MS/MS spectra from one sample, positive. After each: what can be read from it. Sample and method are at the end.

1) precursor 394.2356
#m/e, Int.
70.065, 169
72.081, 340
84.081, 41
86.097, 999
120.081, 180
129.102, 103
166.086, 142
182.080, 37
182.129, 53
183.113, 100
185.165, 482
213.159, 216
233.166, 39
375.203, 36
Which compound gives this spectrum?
C20H32N3O5+; most likely C20H31N3O5 as [M+H]+. No structure assigned. Likely class: Polypeptides. Confidence 0.98. RT 140 s.
Peak assignments: 70.065 C4H8N+; 72.081 C4H10N+; 84.081 C5H10N+; 86.097 C5H12N+; 120.081 C8H10N+; 129.102 C6H13N2O+; 166.086 C9H12NO2+; 182.129 C9H16N3O+; 183.113 C9H15N2O2+; 185.165 C10H21N2O+; 213.159 C11H21N2O2+ (C9H11NO3 lost)
Possible structures for C20H31N3O5 [M+H]+ (probability): 6% Ile-Val-Tyr, CCC(C)C(N)C(=O)NC(C(=O)NC(Cc1ccc(O)cc1)C(=O)O)C(C)C; 5% Val-Ile-Tyr, CCC(C)C(NC(=O)C(N)C(C)C)C(=O)NC(Cc1ccc(O)cc1)C(=O)O; 89% none of these

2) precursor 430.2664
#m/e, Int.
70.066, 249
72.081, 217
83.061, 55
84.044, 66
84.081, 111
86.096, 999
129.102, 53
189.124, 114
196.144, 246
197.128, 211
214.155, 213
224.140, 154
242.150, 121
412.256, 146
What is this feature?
Ion formula probably C19H36N5O6+. Confidence 0.68. RT 141 s.
Peak assignments: 70.066 C4H8N+; 72.081 C4H10N+; 83.061 C4H7N2+; 84.044 C4H6NO+; 84.081 C5H10N+; 86.096 C5H12N+; 129.102 C6H13N2O+; 189.124 C8H17N2O3+; 196.144 C10H18N3O+; 197.128 C10H17N2O2+; 214.155 C10H20N3O2+; 224.140 C11H18N3O2+; 242.150 C11H20N3O3+ (C8H16N2O3 lost); 412.256 C19H34N5O5+ (H2O lost)

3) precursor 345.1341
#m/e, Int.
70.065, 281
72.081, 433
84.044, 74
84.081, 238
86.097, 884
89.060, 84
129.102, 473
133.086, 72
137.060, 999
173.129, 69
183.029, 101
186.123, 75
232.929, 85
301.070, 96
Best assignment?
Fragments with one fitting formula: 89.060 C4H9O2+, 86.097 C5H12N+, 84.081 C5H10N+, 84.044 C4H6NO+, 72.081 C4H10N+, 70.065 C4H8N+. No formula scored well. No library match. RT 143 s.

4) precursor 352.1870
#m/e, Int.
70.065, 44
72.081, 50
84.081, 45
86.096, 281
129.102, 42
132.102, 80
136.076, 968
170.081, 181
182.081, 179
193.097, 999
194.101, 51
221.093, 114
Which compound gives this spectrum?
[M+H]+ of C17H25N3O5; a weak lead is Gly-Tyr-Ile, CCC(C)C(NC(=O)C(Cc1ccc(O)cc1)NC(=O)CN)C(=O)O or something close to it. Confidence 0.51. RT 144 s.
Peak assignments: 70.065 C4H8N+; 72.081 C4H10N+; 84.081 C5H10N+; 86.096 C5H12N+; 129.102 C6H13N2O+; 132.102 C6H14NO2+; 136.076 C8H10NO+; 170.081 C8H12NO3+ (C9H14N2O2 lost); 182.081 C9H12NO3+ (C8H14N2O2 lost); 193.097 C10H13N2O2+ (C7H13NO3 lost); 221.093 C11H13N2O3+ (C6H13NO2 lost)
Possible structures for C17H25N3O5 [M+H]+ (probability): 23% Gly-Tyr-Leu, CC(C)CC(NC(=O)C(Cc1ccc(O)cc1)NC(=O)CN)C(=O)O; 17% Gly-Tyr-Ile, CCC(C)C(NC(=O)C(Cc1ccc(O)cc1)NC(=O)CN)C(=O)O; 60% none of these

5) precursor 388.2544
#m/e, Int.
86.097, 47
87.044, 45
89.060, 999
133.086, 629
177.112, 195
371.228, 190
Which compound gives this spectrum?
[M+NH4]+ of C16H34O9, probably Octaethylene glycol, OCCOCCOCCOCCOCCOCCOCCOCCO. Likely class: Organooxygen compounds. Confidence 0.90. RT 145 s.
Peak assignments: 87.044 C4H7O2+; 89.060 C4H9O2+ (piece *CCOCCO); 133.086 C6H13O3+ (piece *CCOCCOCCO); 177.112 C8H17O4+ (piece *CCOCCOCCOCCO); 371.228 C16H35O9+ (NH3 lost)
Possible structures for C16H34O9 [M+NH4]+ (probability): 90% Octaethylene glycol, OCCOCCOCCOCCOCCOCCOCCOCCO; 10% none of these

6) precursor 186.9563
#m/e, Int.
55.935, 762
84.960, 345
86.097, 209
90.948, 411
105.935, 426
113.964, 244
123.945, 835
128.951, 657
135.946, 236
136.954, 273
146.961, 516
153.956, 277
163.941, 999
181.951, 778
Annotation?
Likely inorganic or metal-containing ion. Confidence 0.80. RT 145 s.

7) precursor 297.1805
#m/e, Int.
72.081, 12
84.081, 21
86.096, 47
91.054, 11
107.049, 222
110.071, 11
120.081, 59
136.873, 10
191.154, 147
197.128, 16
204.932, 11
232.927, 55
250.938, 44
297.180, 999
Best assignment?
C15H25N2O4+; most likely C15H24N2O4 as [M+H]+. No structure assigned. A better scan would help confirm this. Confidence 0.70. RT 145 s.
Peak assignments: 72.081 C4H10N+; 84.081 C5H10N+; 86.096 C5H12N+; 91.054 C7H7+; 107.049 C7H7O+ (C8H18N2O3 lost); 120.081 C8H10N+ (C7H15NO4 lost); 191.154 C12H19N2+ (C3H6O4 lost); 197.128 C10H17N2O2+ (C5H8O2 lost); 297.180 C15H25N2O4+ precursor

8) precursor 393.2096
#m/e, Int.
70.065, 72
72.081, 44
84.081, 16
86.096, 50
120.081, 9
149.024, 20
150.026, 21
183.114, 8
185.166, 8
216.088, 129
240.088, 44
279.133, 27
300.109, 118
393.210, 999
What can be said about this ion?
Fragments with one fitting formula: 120.081 C8H10N+, 86.096 C5H12N+, 84.081 C5H10N+, 72.081 C4H10N+, 70.065 C4H8N+. No formula scored well. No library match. RT 146 s.

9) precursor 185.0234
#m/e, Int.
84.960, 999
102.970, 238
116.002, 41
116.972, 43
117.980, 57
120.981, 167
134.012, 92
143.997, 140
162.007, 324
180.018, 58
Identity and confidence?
Probably not a sample metabolite as such: calcium adduct ion, CaC5H9N2O3+. Confidence 0.93. RT 146 s.

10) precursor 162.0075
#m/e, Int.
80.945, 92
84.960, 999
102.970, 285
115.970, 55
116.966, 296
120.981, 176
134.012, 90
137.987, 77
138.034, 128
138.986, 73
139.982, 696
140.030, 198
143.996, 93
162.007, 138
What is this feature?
Likely inorganic or metal-containing ion. Confidence 0.80. RT 146 s.

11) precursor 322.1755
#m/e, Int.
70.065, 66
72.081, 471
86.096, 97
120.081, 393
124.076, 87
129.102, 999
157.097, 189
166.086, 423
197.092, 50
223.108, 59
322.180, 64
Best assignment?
[M+H]+ of C16H23N3O4; a weak lead is Val-Gly-Phe, CC(C)C(N)C(=O)NCC(=O)NC(Cc1ccccc1)C(=O)O or something close to it. Likely class: Polypeptides. Confidence 0.68. RT 146 s.
Peak assignments: 70.065 C4H8N+; 72.081 C4H10N+; 86.096 C5H12N+; 120.081 C8H10N+; 124.076 C7H10NO+ (C9H14N2O3 lost); 129.102 C6H13N2O+ (C10H11NO3 lost); 157.097 C7H13N2O2+ (C9H11NO2 lost); 166.086 C9H12NO2+ (C7H12N2O2 lost); 197.092 C9H13N2O3+ (C7H11NO lost); 223.108 C11H15N2O3+ (C5H9NO lost); 322.180 C16H24N3O4+ precursor
Possible structures for C16H23N3O4 [M+H]+ (probability): 68% Val-Gly-Phe, CC(C)C(N)C(=O)NCC(=O)NC(Cc1ccccc1)C(=O)O; 32% none of these

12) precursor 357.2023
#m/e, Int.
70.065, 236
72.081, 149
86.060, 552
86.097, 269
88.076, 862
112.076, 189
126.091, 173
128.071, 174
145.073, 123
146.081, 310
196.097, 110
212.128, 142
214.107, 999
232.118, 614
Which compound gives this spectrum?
Candidate ion formulas, none certain: C17H29N2O6+, score 0.57. Top candidate: [M+H]+ of C17H28N2O6. Assuming C17H29N2O6+: fragment formulas: 232.118 C10H18NO5+, 214.107 C10H16NO4+, 212.128 C11H18NO3+, 196.097 C10H14NO3+, 146.081 C6H12NO3+, 128.071 C6H10NO2+, 126.091 C7H12NO+, 112.076 C6H10NO+, 88.076 C4H10NO+, 86.097 C5H12N+, 86.060 C4H8NO+, 72.081 C4H10N+, 70.065 C4H8N+. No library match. RT 147 s.

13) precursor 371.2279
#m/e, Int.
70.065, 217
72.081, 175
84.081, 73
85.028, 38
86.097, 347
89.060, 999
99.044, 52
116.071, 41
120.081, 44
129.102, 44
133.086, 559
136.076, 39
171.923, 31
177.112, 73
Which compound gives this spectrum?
Fragments with one fitting formula: 89.060 C4H9O2+, 86.097 C5H12N+, 84.081 C5H10N+, 72.081 C4H10N+, 70.065 C4H8N+. Candidate ion formulas, none certain: C17H31N4O5+, score 0.40. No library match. RT 147 s.

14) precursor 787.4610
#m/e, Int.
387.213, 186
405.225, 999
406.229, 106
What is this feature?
Ion formula probably C42H68NaO12+. Confidence 0.67. RT 147 s.
Peak assignments: 405.225 C21H34NaO6+

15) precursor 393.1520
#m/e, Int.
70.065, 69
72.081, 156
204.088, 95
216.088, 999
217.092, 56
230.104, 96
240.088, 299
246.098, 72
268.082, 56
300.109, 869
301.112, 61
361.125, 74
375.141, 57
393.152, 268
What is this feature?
[M+H]+ of C16H20N6O6; best candidate, uncertain: COC(=O)NC(C(=O)OC)C(O)Cc1c(C)nc2n(C)c3nc[nH]c3c(=O)n12. Likely class: Carboxylic acids and derivatives. Confidence 0.66. RT 148 s.
Peak assignments: 70.065 C4H8N+; 72.081 C4H10N+; 216.088 C10H10N5O+ (C6H11NO5 lost); 300.109 C14H14N5O3+ (C2H7NO3 lost); 361.125 C15H17N6O5+ (CH4O lost); 375.141 C16H19N6O5+ (H2O lost); 393.152 C16H21N6O6+ precursor
Possible structures for C16H20N6O6 [M+H]+ (probability): 66% COC(=O)NC(C(=O)OC)C(O)Cc1c(C)nc2n(C)c3nc[nH]c3c(=O)n12; 3% COC(=O)NC(CC(O)c1c(C)nc2n(C)c3nc[nH]c3c(=O)n12)C(=O)OC (in silico); 31% none of these

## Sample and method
Source: Rattus norvegicus
Instrument: maXis
Study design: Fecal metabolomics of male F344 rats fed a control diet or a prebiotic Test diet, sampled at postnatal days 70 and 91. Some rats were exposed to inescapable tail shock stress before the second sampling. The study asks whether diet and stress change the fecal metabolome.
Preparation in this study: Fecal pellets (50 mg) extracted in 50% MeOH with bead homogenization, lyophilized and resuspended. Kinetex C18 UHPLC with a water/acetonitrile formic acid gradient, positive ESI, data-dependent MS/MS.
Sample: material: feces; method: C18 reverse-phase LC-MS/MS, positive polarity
Dataset: MJ2.1 Metaboloties - C18-LC-MS/MS - Positive polarity
MassIVE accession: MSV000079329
